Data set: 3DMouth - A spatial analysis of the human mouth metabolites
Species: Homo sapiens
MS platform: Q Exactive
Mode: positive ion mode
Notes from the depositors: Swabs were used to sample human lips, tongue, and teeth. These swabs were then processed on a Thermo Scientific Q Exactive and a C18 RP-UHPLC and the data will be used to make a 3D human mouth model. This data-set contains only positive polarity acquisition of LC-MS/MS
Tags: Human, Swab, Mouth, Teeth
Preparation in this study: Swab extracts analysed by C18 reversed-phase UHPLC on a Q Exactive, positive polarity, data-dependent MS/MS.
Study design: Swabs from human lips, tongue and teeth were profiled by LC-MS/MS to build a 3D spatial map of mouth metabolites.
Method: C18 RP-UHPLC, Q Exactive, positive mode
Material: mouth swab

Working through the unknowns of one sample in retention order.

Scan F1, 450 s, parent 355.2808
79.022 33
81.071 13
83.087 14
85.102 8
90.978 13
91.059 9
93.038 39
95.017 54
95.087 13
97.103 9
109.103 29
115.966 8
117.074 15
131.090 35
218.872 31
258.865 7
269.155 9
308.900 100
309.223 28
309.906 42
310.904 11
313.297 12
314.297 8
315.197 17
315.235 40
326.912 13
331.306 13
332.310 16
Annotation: Low-mass fragments fit 95.087 C7H11+, 85.102 C6H13+, 81.071 C6H9+.

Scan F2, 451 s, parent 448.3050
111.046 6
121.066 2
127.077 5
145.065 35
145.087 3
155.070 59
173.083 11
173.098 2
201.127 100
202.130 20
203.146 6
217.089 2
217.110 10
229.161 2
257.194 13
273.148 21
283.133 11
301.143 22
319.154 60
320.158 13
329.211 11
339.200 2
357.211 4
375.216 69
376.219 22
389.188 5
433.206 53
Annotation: Likely formula C26H38O5 ([M+NH4]+, ion C26H42NO5+). (p = 0.78).
Peak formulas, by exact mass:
- 375.216 = C22H31O5+ (loss of C4H11N)
- 319.154 = C18H23O5+
- 273.148 = C17H21O3+
- 217.110 = C13H15NO2+•
- 201.127 = C14H17O+
- 155.070 = C8H11O3+
- 145.065 = C10H9O+

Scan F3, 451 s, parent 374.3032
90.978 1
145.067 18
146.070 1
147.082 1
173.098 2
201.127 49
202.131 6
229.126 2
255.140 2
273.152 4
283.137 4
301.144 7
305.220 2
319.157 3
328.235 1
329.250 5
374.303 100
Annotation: The ion is C22H41NNaO2+. This ion alone may not settle the call.

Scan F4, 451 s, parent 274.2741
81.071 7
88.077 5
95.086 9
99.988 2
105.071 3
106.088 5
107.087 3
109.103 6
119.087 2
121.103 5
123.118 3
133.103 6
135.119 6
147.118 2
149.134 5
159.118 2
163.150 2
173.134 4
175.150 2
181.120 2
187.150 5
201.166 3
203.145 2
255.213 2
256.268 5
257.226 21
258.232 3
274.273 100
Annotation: The ion is C16H36NO2+. A better scan would help confirm this.

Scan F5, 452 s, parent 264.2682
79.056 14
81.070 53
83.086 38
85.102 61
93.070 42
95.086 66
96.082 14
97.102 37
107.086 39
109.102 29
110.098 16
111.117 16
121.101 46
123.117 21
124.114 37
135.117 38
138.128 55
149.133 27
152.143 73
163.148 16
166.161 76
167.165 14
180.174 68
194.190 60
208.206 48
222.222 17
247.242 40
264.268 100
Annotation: Likely formula C18H33N ([M+H]+, ion C18H34N+). Likely class: Organonitrogen compounds. (p = 0.93).
Peak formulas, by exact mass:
- 264.268 = C18H34N+ precursor
- 247.242 = C18H31+ (loss of NH3)
- 222.222 = C15H28N+ (loss of C3H6)
- 208.206 = C14H26N+ (loss of C4H8)
- 194.190 = C13H24N+ (loss of C5H10)
- 180.174 = C12H22N+ (loss of C6H12)
- 163.148 = C12H19+
- 152.143 = C10H18N+
- 149.133 = C11H17+
- 138.128 = C9H16N+
- 135.117 = C10H15+
- 123.117 = C9H15+
- 121.101 = C9H13+
- 111.117 = C8H15+
- 109.102 = C8H13+
- 107.086 = C8H11+
- 97.102 = C7H13+
- 95.086 = C7H11+
- 93.070 = C7H9+
- 85.102 = C6H13+
- 83.086 = C6H11+
- 81.070 = C6H9+
Possible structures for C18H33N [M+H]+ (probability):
- octadec-10-enenitrile, CCCCCCCC=CCCCCCCCCC#N (0.30)
- not listed (0.70)

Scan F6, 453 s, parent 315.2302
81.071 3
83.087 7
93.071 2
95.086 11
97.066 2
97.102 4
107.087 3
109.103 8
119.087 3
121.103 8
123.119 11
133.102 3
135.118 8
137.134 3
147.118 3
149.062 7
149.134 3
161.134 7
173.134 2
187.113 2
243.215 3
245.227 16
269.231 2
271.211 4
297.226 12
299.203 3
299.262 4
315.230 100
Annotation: Tentative composition C19H32NaO2+. This ion alone may not settle the call.

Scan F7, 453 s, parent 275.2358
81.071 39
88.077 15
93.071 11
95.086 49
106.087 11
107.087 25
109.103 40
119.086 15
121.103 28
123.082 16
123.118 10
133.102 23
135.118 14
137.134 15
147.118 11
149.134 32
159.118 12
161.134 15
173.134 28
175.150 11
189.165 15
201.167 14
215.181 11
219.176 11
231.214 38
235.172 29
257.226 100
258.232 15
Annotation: Precursor loses H2O to 257.226. Low-mass fragments fit 123.118 C9H15+, 119.086 C9H11+, 106.087 C4H12NO2+, 95.086 C7H11+.

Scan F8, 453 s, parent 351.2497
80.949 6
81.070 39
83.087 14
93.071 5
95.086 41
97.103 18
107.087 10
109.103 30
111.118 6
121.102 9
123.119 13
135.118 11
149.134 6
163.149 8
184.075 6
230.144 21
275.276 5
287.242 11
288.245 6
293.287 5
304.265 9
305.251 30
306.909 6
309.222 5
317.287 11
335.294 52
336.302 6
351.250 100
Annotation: Tentative composition C19H36NaO4+. A better scan would help confirm this.

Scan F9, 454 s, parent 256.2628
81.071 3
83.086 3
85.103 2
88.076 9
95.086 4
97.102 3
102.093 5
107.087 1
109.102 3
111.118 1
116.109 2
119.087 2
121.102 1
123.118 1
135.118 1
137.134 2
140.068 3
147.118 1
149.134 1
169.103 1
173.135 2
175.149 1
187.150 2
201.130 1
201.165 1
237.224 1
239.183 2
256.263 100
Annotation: Likely formula C16H33NO ([M+H]+, ion C16H34NO+). (p = 0.71).
Peak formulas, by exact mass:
- 256.263 = C16H34NO+ precursor
- 135.118 = C10H15+
- 123.118 = C9H15+
- 121.102 = C9H13+
- 111.118 = C8H15+
- 109.102 = C8H13+
- 107.087 = C8H11+
- 97.102 = C7H13+
- 95.086 = C7H11+
- 88.076 = C4H10NO+
- 83.086 = C6H11+
- 81.071 = C6H9+

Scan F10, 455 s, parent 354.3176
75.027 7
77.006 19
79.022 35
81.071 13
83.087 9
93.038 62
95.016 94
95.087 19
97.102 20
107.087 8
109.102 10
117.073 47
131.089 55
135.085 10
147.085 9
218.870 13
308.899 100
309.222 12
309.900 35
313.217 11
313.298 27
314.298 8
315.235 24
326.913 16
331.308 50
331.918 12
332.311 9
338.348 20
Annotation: Low-mass fragments fit 109.102 C8H13+, 107.087 C8H11+, 95.087 C7H11+, 81.071 C6H9+.

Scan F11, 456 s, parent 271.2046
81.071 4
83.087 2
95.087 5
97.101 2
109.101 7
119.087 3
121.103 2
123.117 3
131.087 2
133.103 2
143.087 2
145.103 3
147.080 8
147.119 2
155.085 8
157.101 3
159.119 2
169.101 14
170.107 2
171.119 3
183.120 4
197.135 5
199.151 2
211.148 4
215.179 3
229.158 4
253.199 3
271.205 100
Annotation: Precursor loses C3H6 to 229.158. Low-mass fragments fit 169.101 C13H13+, 157.101 C12H13+, 155.085 C12H11+, 123.117 C9H15+, 109.101 C8H13+, 97.101 C7H13+. Tentative formulas, best first: C19H27O+ 0.25.

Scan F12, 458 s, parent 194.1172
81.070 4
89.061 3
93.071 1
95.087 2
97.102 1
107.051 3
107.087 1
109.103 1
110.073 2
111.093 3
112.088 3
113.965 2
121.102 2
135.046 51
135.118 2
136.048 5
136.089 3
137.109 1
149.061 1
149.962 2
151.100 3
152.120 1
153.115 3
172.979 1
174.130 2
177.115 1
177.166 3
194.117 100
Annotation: Tentative composition C11H16NO2+.

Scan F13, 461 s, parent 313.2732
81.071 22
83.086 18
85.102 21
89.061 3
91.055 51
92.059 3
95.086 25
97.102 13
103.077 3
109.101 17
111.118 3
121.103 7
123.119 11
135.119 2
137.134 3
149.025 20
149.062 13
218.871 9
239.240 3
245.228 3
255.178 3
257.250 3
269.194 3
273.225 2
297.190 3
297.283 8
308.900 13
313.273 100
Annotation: Tentative composition C19H37O3+. A better scan would help confirm this. (p = 0.90).
Peak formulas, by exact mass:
- 313.273 = C19H37O3+ precursor
- 245.228 = C18H29+ (loss of CH8O3)
- 111.118 = C8H15+
- 109.101 = C8H13+
- 103.077 = C5H11O2+
- 97.102 = C7H13+
- 95.086 = C7H11+
- 91.055 = C7H7+
- 85.102 = C6H13+
- 83.086 = C6H11+

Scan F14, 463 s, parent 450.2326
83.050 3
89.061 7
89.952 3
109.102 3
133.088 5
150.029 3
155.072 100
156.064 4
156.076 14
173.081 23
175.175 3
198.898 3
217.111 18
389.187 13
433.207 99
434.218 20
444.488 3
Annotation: The ion is C20H36NO10+. This ion alone may not settle the call. (p = 0.91).
Peak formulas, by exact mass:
- 434.218 = C20H34O10+•
- 433.207 = C20H33O10+ (loss of NH3)
- 217.111 = C13H15NO2+•
- 173.081 = C8H13O4+
- 89.061 = C4H9O2+

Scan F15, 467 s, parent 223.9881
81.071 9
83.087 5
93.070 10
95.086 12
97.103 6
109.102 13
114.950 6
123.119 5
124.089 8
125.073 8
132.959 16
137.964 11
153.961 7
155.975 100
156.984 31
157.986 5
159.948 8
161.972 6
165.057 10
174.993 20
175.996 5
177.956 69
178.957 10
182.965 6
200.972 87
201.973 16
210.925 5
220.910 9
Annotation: Likely inorganic or metal-containing ion. (p = 0.80)

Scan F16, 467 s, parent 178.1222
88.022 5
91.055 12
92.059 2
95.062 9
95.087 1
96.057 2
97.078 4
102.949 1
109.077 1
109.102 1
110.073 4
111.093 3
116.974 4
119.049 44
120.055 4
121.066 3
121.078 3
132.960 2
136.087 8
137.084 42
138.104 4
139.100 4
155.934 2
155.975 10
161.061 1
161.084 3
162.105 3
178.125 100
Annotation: Precursor loses C3H9N to 119.049. Low-mass fragments fit 136.087 C7H10N3+, 91.055 C7H7+. Often a marker: 91.055 (benzyl or tropylium); isomers are possible. Tentative formulas, best first: C11H16NO+ 0.36.

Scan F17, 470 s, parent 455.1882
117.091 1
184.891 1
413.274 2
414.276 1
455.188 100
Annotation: The ion is C20H32NaO10+. This ion alone may not settle the call.

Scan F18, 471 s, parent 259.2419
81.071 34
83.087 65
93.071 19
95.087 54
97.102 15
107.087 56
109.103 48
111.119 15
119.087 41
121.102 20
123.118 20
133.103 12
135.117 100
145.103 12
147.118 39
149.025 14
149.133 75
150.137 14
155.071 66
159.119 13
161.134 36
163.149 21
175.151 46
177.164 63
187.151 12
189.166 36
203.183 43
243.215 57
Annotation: The ion is C19H31+. A better scan would help confirm this.

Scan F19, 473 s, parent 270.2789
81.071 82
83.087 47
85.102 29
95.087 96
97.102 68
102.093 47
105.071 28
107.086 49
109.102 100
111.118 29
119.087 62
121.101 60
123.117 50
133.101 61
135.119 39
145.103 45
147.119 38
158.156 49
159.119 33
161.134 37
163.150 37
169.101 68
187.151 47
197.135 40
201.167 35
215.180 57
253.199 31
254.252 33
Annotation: Low-mass fragments fit 97.102 C7H13+.
